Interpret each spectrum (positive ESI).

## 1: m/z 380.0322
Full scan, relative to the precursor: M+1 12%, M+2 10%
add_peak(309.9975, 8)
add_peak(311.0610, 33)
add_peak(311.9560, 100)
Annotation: Reads as inorganic or metal-containing ion. This scan alone may not settle the call. RT 1771 s. Energy setting: 35.

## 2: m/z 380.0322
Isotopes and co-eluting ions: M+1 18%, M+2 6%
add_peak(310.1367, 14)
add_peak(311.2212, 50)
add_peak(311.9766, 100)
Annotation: Reads as inorganic or metal-containing ion. This scan alone may not settle the call. RT 1779 s. Energy setting: 35.

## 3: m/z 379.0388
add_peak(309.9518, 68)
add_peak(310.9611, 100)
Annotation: Reads as inorganic or metal-containing ion. This scan alone may not settle the call. RT 1788 s. Energy setting: 35.

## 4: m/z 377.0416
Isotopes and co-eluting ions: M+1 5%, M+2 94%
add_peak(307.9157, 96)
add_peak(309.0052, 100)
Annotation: Reads as inorganic or metal-containing ion. This scan alone may not settle the call. RT 1783 s. Energy setting: 35.

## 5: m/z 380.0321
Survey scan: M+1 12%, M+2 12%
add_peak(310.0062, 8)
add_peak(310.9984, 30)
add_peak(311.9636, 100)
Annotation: Reads as inorganic or metal-containing ion. This scan alone may not settle the call. RT 1788 s. Energy setting: 35.

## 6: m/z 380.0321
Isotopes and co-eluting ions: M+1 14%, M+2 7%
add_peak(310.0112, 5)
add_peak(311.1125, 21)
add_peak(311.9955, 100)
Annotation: Reads as inorganic or metal-containing ion. This scan alone may not settle the call. RT 1767 s. Energy setting: 35.

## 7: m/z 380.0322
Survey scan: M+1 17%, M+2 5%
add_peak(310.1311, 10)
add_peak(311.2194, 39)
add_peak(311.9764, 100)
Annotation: Reads as inorganic or metal-containing ion. This scan alone may not settle the call. RT 1769 s. Energy setting: 35.

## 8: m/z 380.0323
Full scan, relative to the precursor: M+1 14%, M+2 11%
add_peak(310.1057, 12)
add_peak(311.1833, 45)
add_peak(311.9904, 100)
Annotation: Reads as inorganic or metal-containing ion. This scan alone may not settle the call. RT 1774 s. Energy setting: 35.

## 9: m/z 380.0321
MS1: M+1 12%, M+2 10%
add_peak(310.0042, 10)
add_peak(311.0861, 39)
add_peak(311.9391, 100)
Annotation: Reads as inorganic or metal-containing ion. This scan alone may not settle the call. RT 1791 s. Energy setting: 35.

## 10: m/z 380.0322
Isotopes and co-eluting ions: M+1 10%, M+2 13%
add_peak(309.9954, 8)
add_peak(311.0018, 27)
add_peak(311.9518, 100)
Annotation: Reads as inorganic or metal-containing ion. This scan alone may not settle the call. RT 1802 s. Energy setting: 35.

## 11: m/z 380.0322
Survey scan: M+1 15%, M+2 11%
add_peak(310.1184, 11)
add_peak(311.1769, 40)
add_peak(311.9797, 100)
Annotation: Reads as inorganic or metal-containing ion. This scan alone may not settle the call. RT 1778 s. Energy setting: 35.

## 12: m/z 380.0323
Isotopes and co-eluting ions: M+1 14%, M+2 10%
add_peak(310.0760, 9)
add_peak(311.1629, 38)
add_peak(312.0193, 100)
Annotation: Reads as inorganic or metal-containing ion. This scan alone may not settle the call. RT 1766 s. Energy setting: 35.

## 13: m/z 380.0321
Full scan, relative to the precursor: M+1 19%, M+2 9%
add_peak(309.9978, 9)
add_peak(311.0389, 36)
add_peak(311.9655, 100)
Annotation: Reads as inorganic or metal-containing ion. This scan alone may not settle the call. RT 1800 s. Energy setting: 35.

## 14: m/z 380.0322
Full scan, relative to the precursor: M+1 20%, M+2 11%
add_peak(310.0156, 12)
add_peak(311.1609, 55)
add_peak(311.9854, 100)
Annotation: Reads as inorganic or metal-containing ion. This scan alone may not settle the call. RT 1781 s. Energy setting: 35.

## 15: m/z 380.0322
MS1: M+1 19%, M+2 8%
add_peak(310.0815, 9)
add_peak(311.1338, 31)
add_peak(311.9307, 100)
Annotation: Reads as inorganic or metal-containing ion. This scan alone may not settle the call. RT 1785 s. Energy setting: 35.

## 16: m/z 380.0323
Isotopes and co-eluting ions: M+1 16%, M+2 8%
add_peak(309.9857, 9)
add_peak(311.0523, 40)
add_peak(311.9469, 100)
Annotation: Reads as inorganic or metal-containing ion. RT 1798 s. Energy setting: 35.

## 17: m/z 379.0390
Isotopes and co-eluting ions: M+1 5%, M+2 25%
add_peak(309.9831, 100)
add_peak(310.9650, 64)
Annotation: Reads as inorganic or metal-containing ion. This scan alone may not settle the call. RT 1775 s. Energy setting: 35.

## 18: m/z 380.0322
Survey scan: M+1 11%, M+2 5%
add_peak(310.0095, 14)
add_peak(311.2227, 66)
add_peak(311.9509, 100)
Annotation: Reads as inorganic or metal-containing ion. This scan alone may not settle the call. RT 1776 s. Energy setting: 35.

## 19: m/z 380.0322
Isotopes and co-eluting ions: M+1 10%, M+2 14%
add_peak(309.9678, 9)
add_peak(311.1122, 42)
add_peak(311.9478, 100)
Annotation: Reads as inorganic or metal-containing ion. This scan alone may not settle the call. RT 1783 s. Energy setting: 35.

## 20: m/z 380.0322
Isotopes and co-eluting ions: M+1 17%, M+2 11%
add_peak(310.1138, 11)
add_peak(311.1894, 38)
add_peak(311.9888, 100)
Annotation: Reads as inorganic or metal-containing ion. This scan alone may not settle the call. RT 1795 s. Energy setting: 35.

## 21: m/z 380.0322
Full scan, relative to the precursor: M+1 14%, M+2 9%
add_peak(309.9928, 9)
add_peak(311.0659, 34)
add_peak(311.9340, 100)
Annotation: Reads as inorganic or metal-containing ion. This scan alone may not settle the call. RT 1797 s. Energy setting: 35.

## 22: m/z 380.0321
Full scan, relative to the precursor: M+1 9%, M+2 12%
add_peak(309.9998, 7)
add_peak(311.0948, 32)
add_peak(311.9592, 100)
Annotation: Reads as inorganic or metal-containing ion. This scan alone may not settle the call. RT 1793 s. Energy setting: 35.

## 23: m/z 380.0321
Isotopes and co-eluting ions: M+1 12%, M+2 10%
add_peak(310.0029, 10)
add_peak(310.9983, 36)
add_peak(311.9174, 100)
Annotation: Reads as inorganic or metal-containing ion. This scan alone may not settle the call. RT 1790 s. Energy setting: 35.

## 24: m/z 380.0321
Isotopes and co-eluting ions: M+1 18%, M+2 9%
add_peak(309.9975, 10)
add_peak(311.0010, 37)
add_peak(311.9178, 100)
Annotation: Reads as inorganic or metal-containing ion. This scan alone may not settle the call. RT 1786 s. Energy setting: 35.

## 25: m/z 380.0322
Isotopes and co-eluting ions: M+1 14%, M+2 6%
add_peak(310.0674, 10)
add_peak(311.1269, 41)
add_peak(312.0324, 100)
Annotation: Reads as inorganic or metal-containing ion. This scan alone may not settle the call. RT 1772 s. Energy setting: 35.

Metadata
Organism listed for the study: Spinacia oleracea
Acquired on: LTQ-FT (Thermo Fisher Scientific)
Run details: cultivar: Wasesaradaakari; treatment: UV cut film; organism: Spinacia oleracea
Accession: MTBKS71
